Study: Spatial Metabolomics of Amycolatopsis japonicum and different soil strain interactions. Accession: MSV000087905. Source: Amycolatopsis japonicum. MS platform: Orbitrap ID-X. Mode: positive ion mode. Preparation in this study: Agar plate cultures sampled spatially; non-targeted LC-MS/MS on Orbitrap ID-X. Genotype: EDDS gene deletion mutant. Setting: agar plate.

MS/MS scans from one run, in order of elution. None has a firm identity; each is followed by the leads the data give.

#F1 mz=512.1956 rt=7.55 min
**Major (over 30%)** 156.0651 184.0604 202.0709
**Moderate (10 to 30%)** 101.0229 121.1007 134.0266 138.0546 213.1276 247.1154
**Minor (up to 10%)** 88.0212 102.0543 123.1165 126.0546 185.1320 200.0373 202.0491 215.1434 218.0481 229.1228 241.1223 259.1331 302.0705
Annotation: By mass alone: 156.0651 C7H10NO3+, 138.0546 C7H8NO2+, 121.1007 C9H13+, 101.0229 C4H5O3+. Ranked ion formulas (unconfirmed): C24H34NO9S+ (score 0.37, explains 91%). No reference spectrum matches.

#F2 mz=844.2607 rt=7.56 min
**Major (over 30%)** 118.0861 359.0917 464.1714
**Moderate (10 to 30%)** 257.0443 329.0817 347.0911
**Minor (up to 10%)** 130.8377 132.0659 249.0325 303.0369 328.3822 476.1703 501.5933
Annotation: By mass alone: 132.0659 C5H10NO3+, 118.0861 C5H12NO2+. Formula: undetermined. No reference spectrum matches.

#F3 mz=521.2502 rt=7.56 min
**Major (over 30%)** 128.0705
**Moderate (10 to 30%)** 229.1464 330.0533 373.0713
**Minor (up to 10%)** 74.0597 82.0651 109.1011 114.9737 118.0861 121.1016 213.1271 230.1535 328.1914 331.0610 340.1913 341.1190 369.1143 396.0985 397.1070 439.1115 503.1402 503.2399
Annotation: By mass alone: 128.0705 C6H10NO2+, 121.1016 C9H13+, 109.1011 C8H13+, 82.0651 C5H8N+, 74.0597 C3H8NO+. Formula: undetermined. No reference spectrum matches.

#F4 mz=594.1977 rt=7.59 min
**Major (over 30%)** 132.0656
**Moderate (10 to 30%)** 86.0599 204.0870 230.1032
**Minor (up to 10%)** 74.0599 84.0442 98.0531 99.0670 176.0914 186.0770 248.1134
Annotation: By mass alone: 132.0656 C5H10NO3+, 86.0599 C4H8NO+. Formula: undetermined. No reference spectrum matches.

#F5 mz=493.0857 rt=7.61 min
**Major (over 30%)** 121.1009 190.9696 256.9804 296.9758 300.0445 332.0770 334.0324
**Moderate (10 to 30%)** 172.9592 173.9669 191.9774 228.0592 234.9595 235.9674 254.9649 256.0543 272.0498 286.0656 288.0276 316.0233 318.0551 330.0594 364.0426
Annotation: Mass differences fit C5H7NO3 to 364.0426. By mass alone: 121.1009 C9H13+. Formula: undetermined. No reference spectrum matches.

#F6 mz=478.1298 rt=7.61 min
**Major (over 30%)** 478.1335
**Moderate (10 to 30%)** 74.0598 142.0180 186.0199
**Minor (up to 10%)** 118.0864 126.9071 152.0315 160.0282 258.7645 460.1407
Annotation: By mass alone: 118.0864 C5H12NO2+, 74.0598 C3H8NO+. Formula: undetermined. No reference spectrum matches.

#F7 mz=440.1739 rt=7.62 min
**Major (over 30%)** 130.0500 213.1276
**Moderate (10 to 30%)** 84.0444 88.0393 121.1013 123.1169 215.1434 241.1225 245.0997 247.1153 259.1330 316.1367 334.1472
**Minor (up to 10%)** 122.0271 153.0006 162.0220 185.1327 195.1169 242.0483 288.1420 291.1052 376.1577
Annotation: Ion C21H30NO7S+, likely [M+H]+ of C21H29NO7S; structure open. Confidence 0.82.
Peaks: 376.1577: C20H26NO4S+ loss of CH2O2 + H2O; 334.1472: C18H24NO3S+ loss of C3H6O4; 316.1367: C18H22NO2S+ loss of C3H8O5; 291.1052: C16H19O3S+ loss of C5H11NO4; 288.1420: C17H22NOS+ loss of C4H8O6; 259.1330: C16H19O3+ loss of C5H11NO4S; 247.1153: C15H19OS+ loss of C6H11NO6; 245.0997: C15H17OS+ loss of C6H13NO6; 242.0483: C10H12NO4S+ loss of C11H18O3; 241.1225: C16H17O2+ loss of C5H13NO5S; 215.1434: C15H19O+; 213.1276: C15H17O+; 195.1169: C15H15+; 185.1327: C14H17+; 162.0220: C5H8NO3S+; 153.0006: C7H5O2S+; 130.0500: C5H8NO3+; 123.1169: C9H15+; 122.0271: C3H8NO2S+; 121.1013: C9H13+; 88.0393: C3H6NO2+; 84.0444: C4H6NO+

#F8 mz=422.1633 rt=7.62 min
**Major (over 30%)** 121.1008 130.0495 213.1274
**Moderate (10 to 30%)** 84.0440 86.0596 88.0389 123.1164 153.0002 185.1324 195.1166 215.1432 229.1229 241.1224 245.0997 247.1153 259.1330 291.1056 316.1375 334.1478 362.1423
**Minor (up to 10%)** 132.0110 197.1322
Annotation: Ion C21H28NO6S+, likely [M+H]+ of C21H27NO6S; structure open. Confidence 0.89.
Peaks: 362.1423: C19H24NO4S+ loss of C2H4O2; 334.1478: C18H24NO3S+ loss of C3H4O3; 316.1375: C18H22NO2S+ loss of C3H6O4; 291.1056: C16H19O3S+ loss of C5H9NO3; 259.1330: C16H19O3+ loss of C5H9NO3S; 247.1153: C15H19OS+ loss of C6H9NO5; 245.0997: C15H17OS+ loss of C6H11NO5; 241.1224: C16H17O2+ loss of C5H11NO4S; 229.1229: C15H17O2+ loss of C6H11NO4S; 215.1432: C15H19O+; 213.1274: C15H17O+; 197.1322: C15H17+; 195.1166: C15H15+; 185.1324: C14H17+; 153.0002: C7H5O2S+; 132.0110: C4H6NO2S+; 130.0495: C5H8NO3+; 123.1164: C9H15+; 121.1008: C9H13+; 88.0389: C3H6NO2+; 86.0596: C4H8NO+; 84.0440: C4H6NO+

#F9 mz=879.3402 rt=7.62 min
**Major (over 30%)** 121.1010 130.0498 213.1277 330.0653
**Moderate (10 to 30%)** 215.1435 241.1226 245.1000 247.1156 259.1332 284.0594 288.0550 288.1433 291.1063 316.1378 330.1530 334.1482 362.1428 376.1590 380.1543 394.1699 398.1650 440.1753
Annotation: By mass alone: 130.0498 C5H8NO3+, 121.1010 C9H13+. Formula: undetermined. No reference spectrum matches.

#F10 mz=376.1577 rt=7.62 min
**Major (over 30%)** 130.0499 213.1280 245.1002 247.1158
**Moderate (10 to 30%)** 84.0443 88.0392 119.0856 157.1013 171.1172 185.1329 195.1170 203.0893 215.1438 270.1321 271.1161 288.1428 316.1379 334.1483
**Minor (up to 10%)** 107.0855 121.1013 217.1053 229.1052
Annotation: Ion C20H26NO4S+, likely [M+H]+ of C20H25NO4S; structure open. Class: Carboxylic acids and derivatives. Confidence 0.84.
Peaks: 247.1158: C15H19OS+ loss of C5H7NO3; 245.1002: C15H17OS+ loss of C5H9NO3; 229.1052: C15H17S+ loss of C5H9NO4; 217.1053: C14H17S+ loss of C6H9NO4; 215.1438: C15H19O+ loss of C5H7NO3S; 213.1280: C15H17O+ loss of C5H9NO3S; 203.0893: C13H15S+ loss of C7H11NO4; 195.1170: C15H15+ loss of C5H11NO4S; 185.1329: C14H17+ loss of C6H9NO4S; 171.1172: C13H15+; 157.1013: C12H13+; 130.0499: C5H8NO3+; 121.1013: C9H13+; 119.0856: C9H11+; 107.0855: C8H11+; 88.0392: C3H6NO2+; 84.0443: C4H6NO+

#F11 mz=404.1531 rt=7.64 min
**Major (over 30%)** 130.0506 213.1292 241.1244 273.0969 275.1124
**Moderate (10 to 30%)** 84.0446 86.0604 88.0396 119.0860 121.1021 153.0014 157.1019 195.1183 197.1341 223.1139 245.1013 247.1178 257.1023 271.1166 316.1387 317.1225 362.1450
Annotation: Composition C21H26NO5S+; not identified further. Another ion of the same compound would help confirm this.

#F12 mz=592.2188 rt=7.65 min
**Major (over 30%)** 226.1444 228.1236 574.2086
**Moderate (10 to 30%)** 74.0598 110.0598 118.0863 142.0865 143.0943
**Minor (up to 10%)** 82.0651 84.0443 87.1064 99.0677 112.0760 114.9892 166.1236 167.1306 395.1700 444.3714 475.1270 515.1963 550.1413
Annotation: Mass differences fit H2O to 574.2086. Ranked ion formulas (unconfirmed): C32H34NO10+ (score 0.88, explains 84%). If C32H34NO10+: peaks explained: 574.2086 C32H32NO9+, 395.1700 C20H27O8+, 228.1236 C11H18NO4+, 226.1444 C12H20NO3+, 166.1236 C10H16NO+, 142.0865 C7H12NO2+, 118.0863 C5H12NO2+, 112.0760 C6H10NO+, 110.0598 C6H8NO+, 84.0443 C4H6NO+, 82.0651 C5H8N+, 74.0598 C3H8NO+. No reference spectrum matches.

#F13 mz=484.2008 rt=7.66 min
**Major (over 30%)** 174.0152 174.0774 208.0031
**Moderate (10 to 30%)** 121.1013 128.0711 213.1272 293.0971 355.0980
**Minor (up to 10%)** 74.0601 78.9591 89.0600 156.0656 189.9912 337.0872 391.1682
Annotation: By mass alone: 174.0774 C8H8N5+, 156.0656 C7H10NO3+, 128.0711 C6H10NO2+, 121.1013 C9H13+, 89.0600 C4H9O2+, 74.0601 C3H8NO+. Formula: undetermined. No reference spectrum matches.

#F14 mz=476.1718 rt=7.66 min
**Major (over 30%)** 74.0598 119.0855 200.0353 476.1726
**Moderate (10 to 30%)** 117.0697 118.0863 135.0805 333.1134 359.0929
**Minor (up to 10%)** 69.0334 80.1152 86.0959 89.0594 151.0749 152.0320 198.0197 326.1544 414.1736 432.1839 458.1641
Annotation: By mass alone: 135.0805 C9H11O+, 119.0855 C9H11+, 118.0863 C5H12NO2+, 117.0697 C9H9+, 89.0594 C4H9O2+, 86.0959 C5H12N+, 74.0598 C3H8NO+, 69.0334 C4H5O+. Ranked ion formulas (unconfirmed): C22H31NNaO7S+ (score 0.41, explains 85%). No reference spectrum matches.

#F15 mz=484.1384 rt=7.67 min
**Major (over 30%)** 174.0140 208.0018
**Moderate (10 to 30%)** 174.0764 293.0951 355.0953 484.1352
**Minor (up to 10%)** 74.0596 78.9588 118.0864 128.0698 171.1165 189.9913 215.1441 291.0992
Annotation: Mass differences fit C5H7NO3 to 355.0953. By mass alone: 174.0764 C7H12NO4+. Formula: undetermined. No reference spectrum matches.

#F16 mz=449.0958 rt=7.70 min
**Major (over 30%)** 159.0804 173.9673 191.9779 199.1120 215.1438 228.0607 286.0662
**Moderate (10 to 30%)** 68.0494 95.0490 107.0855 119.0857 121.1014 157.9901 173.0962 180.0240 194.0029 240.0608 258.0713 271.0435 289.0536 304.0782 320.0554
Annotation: By mass alone: 121.1014 C9H13+, 119.0857 C9H11+, 107.0855 C8H11+, 95.0490 C6H7O+, 68.0494 C4H6N+. Formula: undetermined. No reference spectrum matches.

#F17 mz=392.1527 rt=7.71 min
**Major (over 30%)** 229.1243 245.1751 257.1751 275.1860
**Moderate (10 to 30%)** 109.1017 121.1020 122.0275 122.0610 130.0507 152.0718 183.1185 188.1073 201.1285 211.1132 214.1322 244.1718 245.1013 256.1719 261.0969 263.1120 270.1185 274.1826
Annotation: Formula: undetermined. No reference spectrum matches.

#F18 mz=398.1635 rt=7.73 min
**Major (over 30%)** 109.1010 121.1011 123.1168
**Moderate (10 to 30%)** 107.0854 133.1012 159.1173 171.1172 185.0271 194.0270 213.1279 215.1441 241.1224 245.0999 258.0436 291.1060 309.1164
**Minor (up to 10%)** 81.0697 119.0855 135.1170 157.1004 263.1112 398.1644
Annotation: Ion C19H28NO6S+, likely [M+H]+ of C19H27NO6S; structure open. Confidence 0.83.
Peaks: 398.1644: C19H28NO6S+ (precursor); 309.1164: C16H21O4S+ loss of C3H7NO2; 258.0436: C10H12NO5S+ loss of C9H16O; 245.0999: C15H17OS+ loss of C4H11NO5; 241.1224: C16H17O2+ loss of C3H11NO4S; 213.1279: C15H17O+ loss of C4H11NO5S; 194.0270: C9H8NO2S+; 185.0271: C8H9O3S+; 171.1172: C13H15+; 159.1173: C12H15+; 157.1004: C12H13+; 135.1170: C10H15+; 133.1012: C10H13+; 123.1168: C9H15+; 121.1011: C9H13+; 119.0855: C9H11+; 109.1010: C8H13+; 107.0854: C8H11+; 81.0697: C6H9+

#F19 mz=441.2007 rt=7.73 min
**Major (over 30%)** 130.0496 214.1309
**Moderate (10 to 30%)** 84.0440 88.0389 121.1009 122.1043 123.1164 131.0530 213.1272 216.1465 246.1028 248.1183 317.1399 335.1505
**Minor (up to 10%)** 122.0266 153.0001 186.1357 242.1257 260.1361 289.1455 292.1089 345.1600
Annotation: By mass alone: 130.0496 C5H8NO3+, 123.1164 C9H15+, 121.1009 C9H13+, 88.0389 C3H6NO2+, 84.0440 C4H6NO+. Often a marker: 84.0440 (glutamate or glutamine fragment); isomers are possible. Formula: undetermined. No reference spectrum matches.

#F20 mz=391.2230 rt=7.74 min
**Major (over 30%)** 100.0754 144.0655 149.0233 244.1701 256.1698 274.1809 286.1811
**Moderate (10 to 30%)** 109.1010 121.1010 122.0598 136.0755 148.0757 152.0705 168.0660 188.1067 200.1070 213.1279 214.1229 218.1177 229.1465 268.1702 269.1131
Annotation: Best ion formula, uncertain: C21H31N2O5+. Confidence 0.60.
Peaks: 286.1811: C18H24NO2+ loss of C3H7NO3; 274.1809: C17H24NO2+ loss of C4H7NO3; 269.1131: C12H17N2O5+ loss of C9H14; 268.1702: C18H22NO+ loss of C3H9NO4; 256.1698: C17H22NO+ loss of C4H9NO4; 244.1701: C16H22NO+ loss of C5H9NO4; 229.1465: C15H19NO+•; 218.1177: C13H16NO2+ loss of C8H15NO3; 214.1229: C14H16NO+ loss of C7H15NO4; 213.1279: C15H17O+ loss of C6H14N2O4; 200.1070: C13H14NO+ loss of C8H17NO4; 188.1067: C12H14NO+; 168.0660: C8H10NO3+; 152.0705: C8H10NO2+; 149.0233: C8H5O3+; 148.0757: C9H10NO+; 144.0655: C6H10NO3+; 136.0755: C8H10NO+; 122.0598: C7H8NO+; 121.1010: C9H13+; 109.1010: C8H13+; 100.0754: C5H10NO+

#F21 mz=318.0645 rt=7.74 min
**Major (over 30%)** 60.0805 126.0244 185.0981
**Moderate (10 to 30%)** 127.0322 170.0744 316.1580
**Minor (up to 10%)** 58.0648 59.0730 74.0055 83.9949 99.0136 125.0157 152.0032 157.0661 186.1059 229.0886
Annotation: By mass alone: 60.0805 C3H10N+, 58.0648 C3H8N+. Formula: undetermined. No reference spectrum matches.

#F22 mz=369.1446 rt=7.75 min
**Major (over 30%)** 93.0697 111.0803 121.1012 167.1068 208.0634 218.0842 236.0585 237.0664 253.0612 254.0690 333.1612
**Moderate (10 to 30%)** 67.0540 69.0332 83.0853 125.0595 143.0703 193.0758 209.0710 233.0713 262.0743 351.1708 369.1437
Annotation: Ranked ion formulas (unconfirmed): C20H21N2O5+ (score 0.86, explains 91%). If right, neutral C20H20N2O5, [M+H]+. If C20H21N2O5+: assigned ions: 253.0612 C14H9N2O3+, 237.0664 C14H9N2O2+, 233.0713 C15H9N2O+, 209.0710 C13H9N2O+, 193.0758 C13H9N2+, 167.1068 C10H15O2+, 143.0703 C7H11O3+, 125.0595 C7H9O2+, 121.1012 C9H13+, 111.0803 C7H11O+, 93.0697 C7H9+, 83.0853 C6H11+, 69.0332 C4H5O+, 67.0540 C5H7+. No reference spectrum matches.
